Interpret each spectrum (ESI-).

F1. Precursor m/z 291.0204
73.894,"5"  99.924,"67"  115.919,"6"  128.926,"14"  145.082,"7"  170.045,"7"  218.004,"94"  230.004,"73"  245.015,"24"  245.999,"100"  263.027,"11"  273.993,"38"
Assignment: Losses from the precursor: NH3 to 273.993, CO to 263.027, CH3NO to 245.999, CH2O2 to 245.015. Formula candidates: C8H11N4O4S2-, score 0.24. Observed at 8.7 min. CE 30.

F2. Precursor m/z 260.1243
74.023,"29" [C2H4NO2-]  87.055,"16" [C3H7N2O-]  99.055,"5" [C4H7N2O-]  104.034,"5" [C3H6NO3-]  115.086,"6" [C5H11N2O-]  127.086,"6" [C6H11N2O-]  155.081,"30" [C7H11N2O2-]  173.092,"22" [C7H13N2O3-]  186.123,"44" [C8H16N3O2-]  198.124,"51" [C9H16N3O2-]  200.073,"6"  216.136,"5"  230.113,"100" [C9H16N3O4-]  260.124,"66" [C10H18N3O5- (precursor)]
Assignment: Best ion formula, uncertain: C10H18N3O5-. This ion alone may not settle the call. Observed at 8.7 min. CE 30.

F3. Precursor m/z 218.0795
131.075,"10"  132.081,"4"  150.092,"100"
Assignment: Formula candidates: C12H12NO3-, score 0.63. If right, neutral C12H13NO3, [M-H]-. Observed at 8.8 min. CE 30.

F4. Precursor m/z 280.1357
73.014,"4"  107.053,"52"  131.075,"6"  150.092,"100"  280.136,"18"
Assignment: Formula candidates: C15H22NO2S-, score 0.78. If right, neutral C15H23NO2S, [M-H]-. If C15H22NO2S-: main product ions: 150.092 C9H12NO-, 107.053 C4H11OS-. Observed at 8.8 min. CE 30.

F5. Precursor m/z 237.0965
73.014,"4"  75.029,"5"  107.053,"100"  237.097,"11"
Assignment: Formula candidates: C10H21O2S2-, score 0.09. Observed at 8.8 min. CE 30.

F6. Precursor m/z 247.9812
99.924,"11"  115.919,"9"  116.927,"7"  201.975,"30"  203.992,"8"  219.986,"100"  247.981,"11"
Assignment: Reads as iron adduct ion (FeCH10N3O8-). Observed at 8.8 min. CE 30.

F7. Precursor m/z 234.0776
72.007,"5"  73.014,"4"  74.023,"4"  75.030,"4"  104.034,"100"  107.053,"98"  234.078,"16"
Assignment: Formula candidates: C9H16NO4S-, score 0.46. Observed at 8.8 min. CE 30.

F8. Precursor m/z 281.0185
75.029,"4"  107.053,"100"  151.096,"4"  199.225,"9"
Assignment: Best ion formula, uncertain: C6H15ClO8P-. This ion alone may not settle the call. Some main peaks are unassigned, so the spectrum may be mixed. Observed at 8.8 min. CE 30.

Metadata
Organism: Homo sapiens
MS platform: Thermo Q Exactive Plus Orbitrap
Material: jejunum lumen supernatant
Time: time point 19
Method: HILIC, negative mode
Run details: factor: Time point 19
Data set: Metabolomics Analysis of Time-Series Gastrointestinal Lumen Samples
